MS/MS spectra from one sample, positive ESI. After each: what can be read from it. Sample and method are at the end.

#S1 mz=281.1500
85.028,169 C4H5O2+
87.044,999 C4H7O2+
95.060,878 C5H7N2+
107.060,269 C6H7N2+
110.071,460
122.071,414
133.076,314 C8H9N2+
149.108,389 C9H13N2+
175.050,145
177.103,198 C10H13N2O+
195.113,235 C10H15N2O2+ (loss of C4H6O2)
217.098,242 C12H13N2O2+ (loss of C2H8O2)
263.103,222
281.151,320 precursor
-> Likely formula C14H20N2O4 ([M+H]+, ion C14H21N2O4+). A better scan would help confirm this. RT 79 s.

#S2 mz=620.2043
85.028,207 C4H5O2+
97.028,999 C5H5O2+
115.039,543 C5H7O3+
133.049,356 C5H9O4+
143.034,158 C6H7O4+
145.049,199 C6H9O4+
169.049,115 C8H9O4+
171.029,969 C7H7O5+
187.060,179 C8H11O5+
189.039,563 C7H9O6+
211.060,133 C10H11O5+
229.071,140 C10H13O6+
247.081,324 C10H15O7+
265.091,430 C10H17O8+
-> Likely formula C22H34O19 ([M+NH4]+, ion C22H38NO19+). Class: Organooxygen compounds. RT 75 s.
Chance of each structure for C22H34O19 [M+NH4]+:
43% Ribocitrin, O=C(O)CCC(CC(=O)O)(OC1OC(CO)C(OC2OC(CO)C(O)C2OC2OC(CO)C(O)C2O)C1O)C(=O)O
11% O=C(O)CCC(CC(=O)O)(OC1OC(CO)C(OC2OC(CO)C(O)C2O)C1OC1OC(CO)C(O)C1O)C(=O)O
46% none of these

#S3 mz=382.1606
70.065,49 C4H8N+
82.065,38
84.044,116 C4H6NO+
110.071,63 C5H8N3+
120.081,58 C8H10N+
123.091,34
156.065,999 C7H10NO3+
158.060,46 C10H8NO+
167.081,77 C8H11N2O2+
184.091,57
235.109,35
251.127,42 C14H19O4+
253.119,74 C12H17N2O4+
382.162,189 precursor
-> Likely formula C17H23N3O7 ([M+H]+, ion C17H24N3O7+). A better scan would help confirm this. RT 80 s.
Chance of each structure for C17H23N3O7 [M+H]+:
6% Phe-Glu-Ser, NC(Cc1ccccc1)C(=O)NC(CCC(=O)O)C(=O)NC(CO)C(=O)O
5% Phe-Ser-Glu, NC(Cc1ccccc1)C(=O)NC(CO)C(=O)NC(CCC(=O)O)C(=O)O
3% NC(Cc1ccccc1)C(=O)NC(CNC(CCC(=O)O)C(=O)O)C(=O)O (in silico)
86% none of these

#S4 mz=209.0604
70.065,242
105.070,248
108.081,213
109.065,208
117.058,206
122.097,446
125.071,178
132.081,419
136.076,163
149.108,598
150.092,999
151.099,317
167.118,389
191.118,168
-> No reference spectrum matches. No confident formula. Fragments with one fitting formula: 136.076 C8H10NO+, 132.081 C9H10N+, 70.065 C4H8N+. Commonly read as 136.076 (tyrosine immonium), 70.065 (proline immonium), though other structures fit. RT 71 s.

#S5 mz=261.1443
68.049,59 C4H6N+
70.065,116 C4H8N+
84.044,683 C4H6NO+
86.060,109 C4H8NO+
86.096,617 C5H12N+
90.055,179 C3H8NO2+
98.060,49 C5H8NO+
110.060,75 C6H8NO+
120.081,268 C8H10N+
128.071,160 C6H10NO2+
130.050,999 C5H8NO3+
136.076,90 C8H10NO+
148.060,73 C5H10NO4+
156.066,274 C7H10NO3+
-> [M+H]+ of C11H20N2O5; a weak lead is Leu-Glu, CC(C)CC(N)C(=O)NC(CCC(=O)O)C(=O)O or something close to it. Class: Carboxylic acids and derivatives. RT 80 s.

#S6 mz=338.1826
82.053,26
83.060,40 C4H7N2+
86.096,139 C5H12N+
93.045,26
110.071,999 C5H8N3+
121.040,41 C6H5N2O+
132.081,32
166.061,37
178.134,101 C10H16N3+
201.124,25
223.156,77 C11H19N4O+
251.150,348 C12H19N4O2+ (loss of C3H5NO2)
290.161,257 C14H20N5O2+ (loss of CH4O2)
302.161,44 C15H20N5O2+ (loss of 2 H2O)
-> Best ion formula, uncertain: C15H24N5O4+. RT 72 s.

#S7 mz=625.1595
155.031,37
229.032,23
287.074,455 C10H16NaO8+
305.085,46 C10H18NaO9+
361.111,20
419.117,999
437.127,148
493.116,24
625.159,228 precursor
-> Likely formula C22H34O19 ([M+Na]+, ion C22H34NaO19+). Class: Organooxygen compounds. RT 75 s.
Chance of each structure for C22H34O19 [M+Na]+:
46% Ribocitrin, O=C(O)CCC(CC(=O)O)(OC1OC(CO)C(OC2OC(CO)C(O)C2OC2OC(CO)C(O)C2O)C1O)C(=O)O
18% O=C(O)CCC(CC(=O)O)(OC1OC(CO)C(OC2OC(CO)C(O)C2O)C1OC1OC(CO)C(O)C1O)C(=O)O
36% none of these

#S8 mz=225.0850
70.065,368 C4H8N+
82.065,209 C5H8N+
84.044,221 C4H6NO+
84.081,170 C5H10N+
85.028,587 C4H5O2+
96.044,671 C5H6NO+
110.060,175 C6H8NO+
124.076,370 C7H10NO+
125.071,285 C6H9N2O+
134.060,232 C8H8NO+ (loss of H6NNaO3)
152.071,999 C8H10NO2+ (loss of H4NNaO2)
180.066,389
198.076,153
209.129,206
-> Likely formula C8H14N2O4 ([M+Na]+, ion C8H14N2NaO4+). A better scan would help confirm this. RT 79 s.
Chance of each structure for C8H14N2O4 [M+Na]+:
37% Hydroxyprolyl-Alanine, CC(NC(=O)C1CC(O)CN1)C(=O)O
4% 2-[[(2S)-2-acetamidopropanoyl]amino]propanoic acid, CC(=O)NC(C)C(=O)NC(C)C(=O)O
59% none of these

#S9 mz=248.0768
55.018,90 C3H3O+
56.050,53 C3H6N+
73.029,80 C3H5O2+
84.045,999 C4H6NO+
85.029,47 C4H5O2+
86.097,77 C5H12N+
87.100,76
100.040,33
101.024,252 C4H5O3+
102.055,247 C4H8NO2+
130.051,351 C5H8NO3+
138.056,543 C7H8NO2+
148.062,51
166.051,57
-> Tentatively N(2)-Succinylglutamate, O=C(O)CCC(=O)NC(CCC(=O)O)C(=O)O (C9H13NO7, [M+H]+). Class: Carboxylic acids and derivatives. RT 71 s.
Chance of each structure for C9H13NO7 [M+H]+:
64% N(2)-Succinylglutamate, O=C(O)CCC(=O)NC(CCC(=O)O)C(=O)O
36% none of these

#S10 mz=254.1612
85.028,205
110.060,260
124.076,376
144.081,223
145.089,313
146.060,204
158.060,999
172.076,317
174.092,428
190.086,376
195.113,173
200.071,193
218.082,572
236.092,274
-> Best ion formula, uncertain: C11H20N5O2+. A better scan would help confirm this. RT 75 s.

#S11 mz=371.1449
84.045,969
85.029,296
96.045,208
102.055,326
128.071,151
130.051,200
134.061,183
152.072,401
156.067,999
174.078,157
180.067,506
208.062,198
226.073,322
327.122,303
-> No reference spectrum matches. No confident formula. Fragments with one fitting formula: 174.078 C8H8N5+, 102.055 C4H8NO2+, 96.045 C5H6NO+, 85.029 C4H5O2+, 84.045 C4H6NO+. Commonly read as 84.045 (glutamate or glutamine fragment), though other structures fit. RT 83 s.

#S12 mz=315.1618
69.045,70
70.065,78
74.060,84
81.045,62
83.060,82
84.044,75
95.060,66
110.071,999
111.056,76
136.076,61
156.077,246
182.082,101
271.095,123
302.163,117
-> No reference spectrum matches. No confident formula. Fragments with one fitting formula: 111.056 C5H7N2O+, 110.071 C5H8N3+, 95.060 C5H7N2+, 84.044 C4H6NO+, 83.060 C4H7N2+, 81.045 C4H5N2+, 74.060 C3H8NO+, 70.065 C4H8N+, 69.045 C3H5N2+. Commonly read as 110.071 (histidine immonium), though other structures fit. RT 73 s.

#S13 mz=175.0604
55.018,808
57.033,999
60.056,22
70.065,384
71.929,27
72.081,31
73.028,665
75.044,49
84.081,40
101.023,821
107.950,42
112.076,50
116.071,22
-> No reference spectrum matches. No confident formula. Fragments with one fitting formula: 112.076 C6H10NO+, 101.023 C4H5O3+, 73.028 C3H5O2+, 70.065 C4H8N+, 57.033 C3H5O+, 55.018 C3H3O+. Commonly read as 70.065 (proline immonium), though other structures fit. RT 78 s.

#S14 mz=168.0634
56.049,198 C3H6N+
67.054,341 C5H7+
81.045,330
94.029,285 C5H4NO+ (loss of C3H6O2)
94.065,892 C6H8N+ (loss of C2H2O3)
106.065,146 C7H8N+ (loss of CH2O3)
116.966,210
122.060,521 C7H8NO+ (loss of CH2O2)
126.111,216
132.081,999
140.034,379 C6H6NO3+ (loss of C2H4)
140.071,149 C7H10NO2+ (loss of CO)
150.055,193 C8H8NO2+ (loss of H2O)
168.066,614 precursor
-> Likely formula C8H9NO3 ([M+H]+, ion C8H10NO3+). RT 80 s.

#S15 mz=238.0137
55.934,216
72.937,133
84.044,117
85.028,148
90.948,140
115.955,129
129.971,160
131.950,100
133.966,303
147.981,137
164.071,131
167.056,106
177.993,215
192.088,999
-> Probably not a sample metabolite as such: iron adduct ion, FeC6H14O6+. RT 85 s.

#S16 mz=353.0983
85.028,310 C4H5O2+
134.060,211 C8H8NO+
171.077,195 C7H11N2O3+
176.058,357 C9H8N2O2+•
177.066,868 C9H9N2O2+
178.050,412 C9H8NO3+
178.074,209 C9H10N2O2+•
215.082,260
223.072,366 C10H11N2O4+
237.088,265 C11H13N2O4+
255.099,232
261.088,847 C13H13N2O4+ (loss of C2H4O4)
307.094,999
353.098,230 precursor
-> The ion is C15H17N2O8+. RT 83 s.

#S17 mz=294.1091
70.065,145 C4H8N+
85.028,122 C4H5O2+
86.096,179 C5H12N+
88.039,170 C3H6NO2+
119.060,156 C7H7N2+
121.076,403 C7H9N2+
147.055,117 C8H7N2O+
164.082,999 C8H10N3O+
167.118,108
195.113,372 C10H15N2O2+ (loss of C3HNO3)
202.098,308 C11H12N3O+ (loss of C2H4O4)
230.139,170
248.102,393
294.105,303 precursor
-> Likely formula C13H15N3O5 ([M+H]+, ion C13H16N3O5+). Class: Carboxylic acids and derivatives. RT 76 s.
Chance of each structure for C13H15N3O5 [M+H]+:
16% O=C(O)CCC(NC(=O)c1ccnc(C2CC2)n1)C(=O)O (in silico)
84% none of these

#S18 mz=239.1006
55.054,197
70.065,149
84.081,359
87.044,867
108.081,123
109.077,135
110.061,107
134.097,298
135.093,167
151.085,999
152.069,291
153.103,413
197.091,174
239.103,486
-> The ion is C9H16N2NaO4+. RT 77 s.

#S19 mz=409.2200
84.044,29
86.096,150 C5H12N+
110.071,863 C5H8N3+
159.077,34
166.061,70 C7H8N3O2+
178.134,92 C10H16N3+
187.071,31
223.156,102 C11H19N4O+
234.124,34
251.150,999 C12H19N4O2+
272.161,29
290.161,217 C14H20N5O2+
302.161,49 C15H20N5O2+
409.220,86 precursor
-> Best ion formula, uncertain: C18H29N6O5+. RT 72 s.

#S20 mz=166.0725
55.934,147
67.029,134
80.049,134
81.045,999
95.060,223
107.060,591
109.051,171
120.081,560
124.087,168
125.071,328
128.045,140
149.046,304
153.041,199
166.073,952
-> Likely formula C6H7N5O ([M+H]+, ion C6H8N5O+). RT 79 s.

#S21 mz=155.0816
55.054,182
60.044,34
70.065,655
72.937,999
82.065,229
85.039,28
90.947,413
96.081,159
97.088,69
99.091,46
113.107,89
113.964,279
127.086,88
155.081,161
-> Best ion formula, uncertain: C7H11N2O2+. Much of the strong signal is not assigned to this ion. RT 81 s.

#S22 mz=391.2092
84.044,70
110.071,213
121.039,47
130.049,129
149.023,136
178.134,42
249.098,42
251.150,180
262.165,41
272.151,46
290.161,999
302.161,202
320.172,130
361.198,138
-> Best ion formula, uncertain: C20H32NaO6+. This spectrum alone may not be enough to confirm it. RT 76 s.

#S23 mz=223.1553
87.055,499 C3H7N2O+
110.071,190 C5H8N3+
119.086,124 C9H11+
122.097,116 C8H12N+
123.081,880 C8H11O+
131.073,426 C9H9N+•
136.076,304 C8H10NO+ (loss of C3H9N3)
137.096,194 C9H13O+ (loss of C2H6N4)
146.097,999 C10H12N+ (loss of CH7N3O)
149.096,342
163.123,632 C10H15N2+ (loss of CH4N2O)
164.107,516 C10H14NO+ (loss of CH5N3)
181.134,192 C10H17N2O+ (loss of CH2N2)
205.134,682
-> [M+H]+ of C11H18N4O; a weak lead is 2-amino-N-cyclopentyl-3-(1H-imidazol-5-yl)propanamide, NC(Cc1cnc[nH]1)C(=O)NC1CCCC1 or something close to it. Class: Carboxylic acids and derivatives. A better scan would help confirm this. RT 86 s.
Chance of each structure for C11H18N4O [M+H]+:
18% 2-amino-N-cyclopentyl-3-(1H-imidazol-5-yl)propanamide, NC(Cc1cnc[nH]1)C(=O)NC1CCCC1
9% 2-(cyclopentylamino)-3-(1H-imidazol-5-yl)propanamide, NC(=O)C(Cc1cnc[nH]1)NC1CCCC1
4% 2-amino-3-(1H-imidazol-5-yl)-1-piperidin-1-ylpropan-1-one, NC(Cc1cnc[nH]1)C(=O)N1CCCCC1
69% none of these

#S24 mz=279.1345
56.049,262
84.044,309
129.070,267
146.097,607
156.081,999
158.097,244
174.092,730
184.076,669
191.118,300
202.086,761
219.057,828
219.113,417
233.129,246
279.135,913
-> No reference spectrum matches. No confident formula. Neutral losses: CH2O2 to 233.129, C2H4O2 to 219.113. Fragments with one fitting formula: 158.097 C11H12N+, 156.081 C11H10N+, 146.097 C10H12N+, 129.070 C10H9+, 84.044 C4H6NO+, 56.049 C3H6N+. Commonly read as 84.044 (glutamate or glutamine fragment), though other structures fit. RT 83 s.

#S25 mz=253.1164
82.052,84
86.096,151 C5H12N+
87.100,92
110.071,999
111.075,563
112.078,137
120.081,250 C8H10N+
165.100,423 C7H14N2NaO+ (loss of C3H4O3)
166.084,124 C7H13NNaO2+ (loss of C3H5NO2)
178.134,85
179.137,72
180.140,114
225.162,58
253.117,184 precursor
-> Likely formula C10H18N2O4 ([M+Na]+, ion C10H18N2NaO4+). Class: Carboxylic acids and derivatives. A better scan would help confirm this. RT 87 s.
Chance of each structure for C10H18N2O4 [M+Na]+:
38% N,N'-Diacetyl-lysine, CC(=O)NCCCCC(NC(C)=O)C(=O)O
62% none of these

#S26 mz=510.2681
86.096,43 C5H12N+
110.071,245 C5H8N3+
166.061,22
178.134,31
223.156,64 C11H19N4O+
251.150,999 C12H19N4O2+
290.161,410 C14H20N5O2+
302.162,97 C15H20N5O2+
320.172,92 C15H22N5O3+
361.198,23
373.207,21
510.267,128 precursor
-> Best ion formula, uncertain: C22H36N7O7+. Another ion of the same compound would help confirm this. RT 75 s.

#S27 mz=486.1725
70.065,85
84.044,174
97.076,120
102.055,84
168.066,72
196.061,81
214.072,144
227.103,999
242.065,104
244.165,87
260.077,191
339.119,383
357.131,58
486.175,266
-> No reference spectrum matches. Candidate ion formulas, none certain: C20H28N3O11+ (score 0.58, explains 91%). Top candidate: [M+H]+ of C20H27N3O11. Assuming C20H28N3O11+: peaks explained: 339.119 C15H19N2O7+, 260.077 C10H14NO7+, 244.165 C11H22N3O3+, 242.065 C10H12NO6+, 227.103 C10H15N2O4+, 214.072 C9H12NO5+, 196.061 C9H10NO4+, 168.066 C8H10NO3+, 102.055 C4H8NO2+, 97.076 C5H9N2+, 84.044 C4H6NO+, 70.065 C4H8N+. RT 79 s.

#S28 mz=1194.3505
128.071,247 C6H10NO2+
138.055,128
173.092,999 C7H13N2O3+
239.103,252
284.124,155
302.136,857
333.178,330
373.173,255
445.193,388
462.222,290
516.231,586
605.279,879
701.299,290
790.349,964
-> [M+H]+ of C41H65N9O28P2; a weak lead is CC(=O)NC1C(OP(=O)(O)OP(=O)(O)OCC2OC(n3ccc(=O)[nH]c3=O)C(O)C2O)OC(CO)C(O)C1OC(C)C(=O)NC(C)C(=O)NC(CCC(=O)NC(CCCC(N)C(=O)O)C(=O)NC(C)C(=O)NC(C)C(=O)O)C(=O)O or something close to it. RT 74 s.
Chance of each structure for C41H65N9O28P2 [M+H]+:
41% CC(=O)NC1C(OP(=O)(O)OP(=O)(O)OCC2OC(n3ccc(=O)[nH]c3=O)C(O)C2O)OC(CO)C(O)C1OC(C)C(=O)NC(C)C(=O)NC(CCC(=O)NC(CCCC(N)C(=O)O)C(=O)NC(C)C(=O)NC(C)C(=O)O)C(=O)O
7% CC(=O)NC1C(OP(=O)(O)OP(=O)(O)OCC2OC(n3ccc(=O)[nH]c3=O)C(O)C2O)OC(CO)C(O)C1OC(C)C(=O)NC(C)C(=O)NC(CCC(=O)O)C(=O)NC(CCCC(N)C(=O)O)C(=O)NC(C)C(=O)NC(C)C(=O)O
3% CC(=O)NC1C(OP(=O)(O)OP(=O)(O)OCC2OC(n3ccc(=O)[nH]c3=O)C(O)C2O)OC(CO)C(O)C1OC(C)C(=O)NC(C)C(=O)NC(CCC(=O)NC(CCCC(N)C(=O)NC(C)C(=O)NC(C)C(=O)O)C(=O)O)C(=O)O
49% none of these

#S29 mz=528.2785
86.096,47 C5H12N+
110.071,764 C5H8N3+
178.134,167 C10H16N3+
206.129,40
223.155,768 C11H19N4O+
251.150,999 C12H19N4O2+
290.161,116 C14H20N5O2+
302.161,60 C15H20N5O2+
320.171,42 C15H22N5O3+
338.182,78
391.211,47
409.219,58 C18H29N6O5+
510.267,30
528.276,133 precursor
-> Best ion formula, uncertain: C22H38N7O8+. RT 80 s.

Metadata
Organism: Amycolatopsis japonicum
Instrument: Orbitrap ID-X
Study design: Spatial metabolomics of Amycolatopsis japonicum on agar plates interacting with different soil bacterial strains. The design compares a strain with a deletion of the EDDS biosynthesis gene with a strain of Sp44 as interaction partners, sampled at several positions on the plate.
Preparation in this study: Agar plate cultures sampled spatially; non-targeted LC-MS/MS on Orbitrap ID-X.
Setting: agar plate
Data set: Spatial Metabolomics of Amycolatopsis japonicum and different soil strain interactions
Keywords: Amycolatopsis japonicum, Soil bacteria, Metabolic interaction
